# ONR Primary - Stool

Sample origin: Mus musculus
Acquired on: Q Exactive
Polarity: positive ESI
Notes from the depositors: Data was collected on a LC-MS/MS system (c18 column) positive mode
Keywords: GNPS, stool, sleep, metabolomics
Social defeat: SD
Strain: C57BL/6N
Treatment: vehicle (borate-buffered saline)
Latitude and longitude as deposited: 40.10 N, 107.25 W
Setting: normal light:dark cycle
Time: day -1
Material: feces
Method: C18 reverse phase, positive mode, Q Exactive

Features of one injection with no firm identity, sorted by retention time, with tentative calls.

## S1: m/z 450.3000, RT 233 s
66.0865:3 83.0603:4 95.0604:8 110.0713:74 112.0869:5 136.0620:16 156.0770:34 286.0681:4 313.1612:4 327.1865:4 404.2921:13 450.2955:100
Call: Small ions: 156.0770 C6H10N3O2+, 136.0620 C5H6N5+, 112.0869 C5H10N3+, 110.0713 C5H8N3+, 95.0604 C5H7N2+, 83.0603 C4H7N2+.

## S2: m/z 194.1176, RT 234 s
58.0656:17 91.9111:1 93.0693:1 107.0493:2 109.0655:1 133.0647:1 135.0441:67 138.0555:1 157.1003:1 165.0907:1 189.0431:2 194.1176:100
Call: [M]+ of C11H16NO2; best candidate, uncertain: (4-carboxyphenyl)methyl-trimethylazanium, C[N+](C)(C)Cc1ccc(C(=O)O)cc1.
Fragment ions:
- 194.1176 = C11H16NO2+ precursor
- 135.0441 = C8H7O2+ (C3H9N lost)
- 58.0656 = C3H8N+ (C8H8O2 lost)
Candidates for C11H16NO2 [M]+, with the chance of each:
- (4-carboxyphenyl)methyl-trimethylazanium, C[N+](C)(C)Cc1ccc(C(=O)O)cc1: 0.58
- (3-carboxyphenyl)methyl-trimethylazanium, C[N+](C)(C)Cc1cccc(C(=O)O)c1: 0.06
- none of these: 0.36

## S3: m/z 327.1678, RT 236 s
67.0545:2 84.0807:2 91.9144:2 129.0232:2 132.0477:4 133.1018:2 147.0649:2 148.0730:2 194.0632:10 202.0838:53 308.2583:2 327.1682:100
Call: Ion C17H24N2NaO3+, likely [M+Na]+ of C17H24N2O3; structure open. This scan alone may not settle the call.
Fragment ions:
- 327.1682 = C17H24N2NaO3+ precursor
- 202.0838 = C10H13NNaO2+ (C7H11NO lost)
- 148.0730 = C7H11NNaO+ (C10H13NO2 lost)
- 133.1018 = C10H13+ (C7H11N2NaO3 lost)

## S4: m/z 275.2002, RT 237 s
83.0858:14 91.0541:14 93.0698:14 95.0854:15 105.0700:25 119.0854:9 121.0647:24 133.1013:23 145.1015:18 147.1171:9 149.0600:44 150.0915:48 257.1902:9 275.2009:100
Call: Composition C18H27O2+; not identified further.
Fragment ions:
- 275.2009 = C18H27O2+ precursor
- 257.1902 = C18H25O+ (H2O lost)
- 149.0600 = C9H9O2+ (C9H18 lost)
- 147.1171 = C11H15+ (C7H12O2 lost)
- 145.1015 = C11H13+ (C7H14O2 lost)
- 133.1013 = C10H13+ (C8H14O2 lost)
- 121.0647 = C8H9O+ (C10H18O lost)
- 119.0854 = C9H11+ (C9H16O2 lost)
- 105.0700 = C8H9+ (C10H18O2 lost)
- 95.0854 = C7H11+ (C11H16O2 lost)
- 93.0698 = C7H9+ (C11H18O2 lost)
- 91.0541 = C7H7+ (C11H20O2 lost)
- 83.0858 = C6H11+ (C12H16O2 lost)

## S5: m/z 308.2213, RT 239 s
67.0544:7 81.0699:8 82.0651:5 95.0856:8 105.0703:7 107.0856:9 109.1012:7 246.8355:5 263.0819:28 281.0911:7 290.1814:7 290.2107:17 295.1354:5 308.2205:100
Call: Ion formula probably C18H30NO3+.

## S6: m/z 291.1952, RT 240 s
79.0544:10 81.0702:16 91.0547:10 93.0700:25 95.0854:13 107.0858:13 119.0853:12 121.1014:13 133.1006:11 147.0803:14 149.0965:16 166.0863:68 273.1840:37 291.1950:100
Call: Composition C18H27O3+; not identified further.
Fragment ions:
- 291.1950 = C18H27O3+ precursor
- 273.1840 = C18H25O2+ (H2O lost)
- 149.0965 = C10H13O+ (C8H14O2 lost)
- 147.0803 = C10H11O+ (C8H16O2 lost)
- 133.1006 = C10H13+ (C8H14O3 lost)
- 121.1014 = C9H13+ (C9H14O3 lost)
- 119.0853 = C9H11+ (C9H16O3 lost)
- 107.0858 = C8H11+ (C10H16O3 lost)
- 95.0854 = C7H11+ (C11H16O3 lost)
- 93.0700 = C7H9+ (C11H18O3 lost)
- 91.0547 = C7H7+
- 81.0702 = C6H9+
- 79.0544 = C6H7+

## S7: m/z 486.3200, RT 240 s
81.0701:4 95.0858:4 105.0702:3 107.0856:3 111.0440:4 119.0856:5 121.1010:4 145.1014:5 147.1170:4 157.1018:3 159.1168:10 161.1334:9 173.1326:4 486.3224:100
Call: Ion formula probably C29H44NO5+.
Fragment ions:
- 486.3224 = C29H44NO5+ precursor
- 173.1326 = C13H17+
- 161.1334 = C12H17+
- 159.1168 = C12H15+
- 157.1018 = C12H13+
- 147.1170 = C11H15+
- 145.1014 = C11H13+
- 121.1010 = C9H13+
- 119.0856 = C9H11+
- 111.0440 = C6H7O2+
- 107.0856 = C8H11+
- 105.0702 = C8H9+
- 95.0858 = C7H11+
- 81.0701 = C6H9+

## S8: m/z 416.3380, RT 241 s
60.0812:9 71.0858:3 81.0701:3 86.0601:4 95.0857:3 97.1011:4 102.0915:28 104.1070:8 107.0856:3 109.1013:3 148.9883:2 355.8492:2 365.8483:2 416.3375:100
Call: Ion formula probably C23H46NO5+.
Fragment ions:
- 416.3375 = C23H46NO5+ precursor
- 109.1013 = C8H13+
- 107.0856 = C8H11+
- 104.1070 = C5H14NO+
- 102.0915 = C5H12NO+
- 97.1011 = C7H13+
- 95.0857 = C7H11+
- 86.0601 = C4H8NO+
- 81.0701 = C6H9+
- 71.0858 = C5H11+
- 60.0812 = C3H10N+

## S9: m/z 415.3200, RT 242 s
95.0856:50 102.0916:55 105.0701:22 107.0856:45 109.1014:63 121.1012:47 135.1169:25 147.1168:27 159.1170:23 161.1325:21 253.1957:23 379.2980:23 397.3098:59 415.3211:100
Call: Mass differences fit H2O to 397.3098. Small ions: 161.1325 C12H17+, 159.1170 C12H15+, 147.1168 C11H15+, 135.1169 C10H15+, 121.1012 C9H13+, 109.1014 C8H13+, 107.0856 C8H11+, 105.0701 C8H9+, 102.0916 C5H12NO+, 95.0856 C7H11+.

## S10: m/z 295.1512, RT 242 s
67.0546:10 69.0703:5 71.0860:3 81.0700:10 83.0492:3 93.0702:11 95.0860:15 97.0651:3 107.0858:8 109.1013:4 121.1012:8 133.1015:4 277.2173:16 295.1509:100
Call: Ion formula probably C14H24NaO5+.
Fragment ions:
- 295.1509 = C14H24NaO5+ precursor
- 133.1015 = C10H13+ (C4H11NaO5 lost)
- 121.1012 = C9H13+ (C5H11NaO5 lost)
- 109.1013 = C8H13+ (C6H11NaO5 lost)
- 107.0858 = C8H11+ (C6H13NaO5 lost)
- 97.0651 = C6H9O+ (C8H15NaO4 lost)
- 95.0860 = C7H11+
- 93.0702 = C7H9+
- 83.0492 = C5H7O+
- 81.0700 = C6H9+
- 71.0860 = C5H11+
- 69.0703 = C5H9+
- 67.0546 = C5H7+

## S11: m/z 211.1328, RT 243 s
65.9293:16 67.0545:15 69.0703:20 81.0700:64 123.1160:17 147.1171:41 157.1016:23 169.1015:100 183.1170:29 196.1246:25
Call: Ion formula probably C12H19O3+.
Fragment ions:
- 157.1016 = C12H13+ (3 H2O lost)
- 147.1171 = C11H15+ (CH2O2 + H2O lost)
- 123.1160 = C9H15+ (C3H4O3 lost)
- 81.0700 = C6H9+ (C6H10O3 lost)
- 69.0703 = C5H9+ (C7H10O3 lost)
- 67.0545 = C5H7+ (C7H12O3 lost)
Candidates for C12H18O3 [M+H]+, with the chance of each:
- 3-(1-hydroxy-2,2,6-trimethylcyclohexyl)prop-2-ynoic acid, CC1CCCC(C)(C)C1(O)C#CC(=O)O: 0.11
- none of these: 0.89

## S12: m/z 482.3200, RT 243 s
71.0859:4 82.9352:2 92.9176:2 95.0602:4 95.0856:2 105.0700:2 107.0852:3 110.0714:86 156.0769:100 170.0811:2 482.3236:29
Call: Ion formula probably C25H44N3O6+. This scan alone may not settle the call.
Fragment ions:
- 482.3236 = C25H44N3O6+ precursor
- 156.0769 = C6H10N3O2+
- 110.0714 = C5H8N3+

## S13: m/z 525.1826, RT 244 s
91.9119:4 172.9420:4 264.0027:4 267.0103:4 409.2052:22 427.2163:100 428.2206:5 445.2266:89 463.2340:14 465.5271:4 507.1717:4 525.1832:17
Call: Ranked ion formulas (unconfirmed): C31H29N2O4S+ (score 0.10, explains 71%). Mass differences fit SO3 to 445.2266.

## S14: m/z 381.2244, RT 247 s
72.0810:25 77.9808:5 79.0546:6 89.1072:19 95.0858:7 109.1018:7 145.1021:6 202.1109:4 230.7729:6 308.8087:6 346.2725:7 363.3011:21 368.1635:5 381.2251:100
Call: Small ions: 109.1018 C8H13+, 95.0858 C7H11+, 89.1072 C4H13N2+, 79.0546 C6H7+, 72.0810 C4H10N+.

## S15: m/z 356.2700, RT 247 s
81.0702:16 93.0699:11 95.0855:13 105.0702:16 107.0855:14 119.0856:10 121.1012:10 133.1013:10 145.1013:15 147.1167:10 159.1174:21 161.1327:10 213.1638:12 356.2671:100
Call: Ranked ion formulas (unconfirmed): C22H34N3O+ (score 0.24, explains 89%). Small ions: 161.1327 C12H17+, 159.1174 C12H15+, 147.1167 C11H15+, 145.1013 C11H13+, 133.1013 C10H13+, 121.1012 C9H13+, 119.0856 C9H11+, 107.0855 C8H11+, 105.0702 C8H9+, 95.0855 C7H11+, 93.0699 C7H9+, 81.0702 C6H9+.

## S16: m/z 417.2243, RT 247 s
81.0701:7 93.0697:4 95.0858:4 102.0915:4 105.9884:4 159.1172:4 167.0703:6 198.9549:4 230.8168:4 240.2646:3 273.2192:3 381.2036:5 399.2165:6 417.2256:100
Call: Ion formula probably C22H34NaO6+.
Fragment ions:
- 417.2256 = C22H34NaO6+ precursor
- 273.2192 = C17H30NaO+ (C5H4O5 lost)
- 167.0703 = C9H11O3+
- 159.1172 = C12H15+
- 95.0858 = C7H11+
- 93.0697 = C7H9+
- 81.0701 = C6H9+

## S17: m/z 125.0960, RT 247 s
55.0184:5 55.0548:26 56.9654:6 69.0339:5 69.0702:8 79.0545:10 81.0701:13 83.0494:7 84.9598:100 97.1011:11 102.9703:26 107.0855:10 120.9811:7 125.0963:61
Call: Ion C8H13O+, likely [M+H]+ of C8H12O; structure open.

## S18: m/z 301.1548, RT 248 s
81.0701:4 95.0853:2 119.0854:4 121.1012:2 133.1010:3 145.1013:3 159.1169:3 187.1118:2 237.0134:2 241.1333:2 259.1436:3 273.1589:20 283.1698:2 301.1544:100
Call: Ion formula probably C17H21N2O3+.
Fragment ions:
- 301.1544 = C17H21N2O3+ precursor
- 273.1589 = C16H21N2O2+ (CO lost)
- 259.1436 = C15H19N2O2+ (C2H2O lost)
- 241.1333 = C15H17N2O+ (C2H4O2 lost)
- 187.1118 = C13H15O+ (C4H6N2O2 lost)
- 159.1169 = C12H15+ (C5H6N2O3 lost)
- 145.1013 = C11H13+ (C6H8N2O3 lost)
- 133.1010 = C10H13+ (C7H8N2O3 lost)
- 121.1012 = C9H13+ (C8H8N2O3 lost)
- 119.0854 = C9H11+ (C8H10N2O3 lost)
- 95.0853 = C7H11+
- 81.0701 = C6H9+

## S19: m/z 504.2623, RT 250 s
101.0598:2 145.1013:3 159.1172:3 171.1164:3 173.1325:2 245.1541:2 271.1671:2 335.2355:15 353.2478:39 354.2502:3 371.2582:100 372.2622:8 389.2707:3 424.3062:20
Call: Ion C24H42NO8S+, likely [M+NH4]+ of C24H38O8S; structure open.

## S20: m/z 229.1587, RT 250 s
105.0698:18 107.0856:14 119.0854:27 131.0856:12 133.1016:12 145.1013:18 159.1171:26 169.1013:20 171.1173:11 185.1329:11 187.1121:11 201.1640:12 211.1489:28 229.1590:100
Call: Mass differences fit H2O to 211.1489, CO to 201.1640, C3H6 to 187.1121. Small ions: 171.1173 C13H15+, 169.1013 C13H13+, 159.1171 C12H15+, 145.1013 C11H13+, 133.1016 C10H13+, 131.0856 C10H11+, 119.0854 C9H11+, 107.0856 C8H11+, 105.0698 C8H9+.

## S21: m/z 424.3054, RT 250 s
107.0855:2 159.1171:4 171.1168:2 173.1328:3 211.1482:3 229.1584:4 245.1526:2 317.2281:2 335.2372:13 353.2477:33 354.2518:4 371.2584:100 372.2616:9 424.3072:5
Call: Likely 3-Dehydrocholic acid, CC(CCC(=O)O)C1CCC2C3C(O)CC4CC(=O)CCC4(C)C3CC(O)C12C or a close isomer (C24H38O5, [M+NH4]+). Class: Steroids and steroid derivatives.
Fragment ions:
- 424.3072 = C24H42NO5+ precursor
- 371.2584 = C24H35O3+ (2 H2O + NH3 lost)
- 353.2477 = C24H33O2+ (H9NO3 lost)
- 335.2372 = C24H31O+ (H11NO4 lost)
- 229.1584 = C16H21O+ (C8H21NO4 lost)
- 159.1171 = C12H15+
Candidates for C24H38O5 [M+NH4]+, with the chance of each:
- 3-Dehydrocholic acid, CC(CCC(=O)O)C1CCC2C3C(O)CC4CC(=O)CCC4(C)C3CC(O)C12C: 0.39
- none of these: 0.61

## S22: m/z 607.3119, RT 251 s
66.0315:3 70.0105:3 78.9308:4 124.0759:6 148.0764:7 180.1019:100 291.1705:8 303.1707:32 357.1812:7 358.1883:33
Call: Ion formula probably C33H43N4O7+. This scan alone may not settle the call.
Fragment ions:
- 358.1883 = C20H26N2O4+•
- 357.1812 = C20H25N2O4+
- 303.1707 = C17H23N2O3+
- 291.1705 = C16H23N2O3+
- 180.1019 = C10H14NO2+
- 148.0764 = C9H10NO+
- 124.0759 = C7H10NO+

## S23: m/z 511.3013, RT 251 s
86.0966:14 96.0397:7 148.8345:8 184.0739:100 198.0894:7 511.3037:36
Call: Ranked ion formulas (unconfirmed): C26H43N2O8+ (score 0.25, explains 75%). Small ions: 86.0966 C5H12N+.

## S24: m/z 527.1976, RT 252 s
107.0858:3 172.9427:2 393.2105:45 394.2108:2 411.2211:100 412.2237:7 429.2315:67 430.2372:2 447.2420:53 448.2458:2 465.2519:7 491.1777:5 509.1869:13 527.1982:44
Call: Ranked ion formulas (unconfirmed): C25H36ClN2O6S+ (score 0.13, explains 87%). Mass differences fit H2O to 509.1869, SO3 to 447.2420.

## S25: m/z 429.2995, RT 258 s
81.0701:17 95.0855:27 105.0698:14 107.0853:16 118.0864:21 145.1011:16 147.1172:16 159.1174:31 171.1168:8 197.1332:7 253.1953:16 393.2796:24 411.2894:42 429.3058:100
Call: Mass differences fit H2O to 411.2894, 2 H2O to 393.2796. Small ions: 171.1168 C13H15+, 159.1174 C12H15+, 147.1172 C11H15+, 145.1011 C11H13+, 118.0864 C5H12NO2+, 107.0853 C8H11+, 105.0698 C8H9+, 95.0855 C7H11+, 81.0701 C6H9+.

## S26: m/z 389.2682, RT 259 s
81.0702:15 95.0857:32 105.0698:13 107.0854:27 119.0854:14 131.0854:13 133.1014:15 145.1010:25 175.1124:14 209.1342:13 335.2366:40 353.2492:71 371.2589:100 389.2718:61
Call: Mass differences fit H2O to 371.2589, 3 H2O to 335.2366. Small ions: 145.1010 C11H13+, 133.1014 C10H13+, 131.0854 C10H11+, 119.0854 C9H11+, 107.0854 C8H11+, 105.0698 C8H9+, 95.0857 C7H11+, 81.0702 C6H9+.

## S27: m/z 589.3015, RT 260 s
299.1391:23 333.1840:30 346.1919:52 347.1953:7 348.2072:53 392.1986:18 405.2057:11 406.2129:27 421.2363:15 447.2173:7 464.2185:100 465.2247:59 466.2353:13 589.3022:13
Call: Ion C33H41N4O6+, likely [M+H]+ of C33H40N4O6; structure open. Class: Tetrapyrroles and derivatives.
Fragment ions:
- 589.3022 = C33H41N4O6+ precursor
- 465.2247 = C26H31N3O5+•
- 464.2185 = C26H30N3O5+ (C7H11NO lost)
- 447.2173 = C28H31O5+ (C5H10N4O lost)
- 406.2129 = C24H28N3O3+ (C9H13NO3 lost)
- 405.2057 = C26H29O4+ (C7H12N4O2 lost)
- 348.2072 = C22H26N3O+
- 346.1919 = C22H24N3O+
- 333.1840 = C23H25O2+
- 299.1391 = C17H19N2O3+
Candidates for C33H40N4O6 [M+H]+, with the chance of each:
- CC=C1C(=CC2=NC(=Cc3[nH]c(CC4NC(=O)C(CC)=C4C)c(C)c3CCC(=O)O)C(CCC(=O)O)=C2C)NC(=O)C1C (in silico): 0.10
- none of these: 0.90

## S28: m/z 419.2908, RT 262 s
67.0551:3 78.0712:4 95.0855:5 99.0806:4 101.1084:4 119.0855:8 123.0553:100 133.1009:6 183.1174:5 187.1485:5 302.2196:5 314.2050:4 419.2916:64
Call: Ion formula probably C24H39N2O4+. This scan alone may not settle the call.
Fragment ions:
- 419.2916 = C24H39N2O4+ precursor
- 187.1485 = C14H19+
- 183.1174 = C14H15+
- 133.1009 = C10H13+
- 123.0553 = C6H7N2O+
- 119.0855 = C9H11+
- 99.0806 = C6H11O+
- 95.0855 = C7H11+

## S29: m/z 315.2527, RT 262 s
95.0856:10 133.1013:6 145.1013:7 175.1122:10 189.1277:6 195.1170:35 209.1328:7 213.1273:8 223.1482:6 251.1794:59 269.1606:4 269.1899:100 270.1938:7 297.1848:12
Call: Composition C18H35O4+; not identified further. This ion alone may not settle the call. Some main peaks are unassigned, so the spectrum may be mixed.
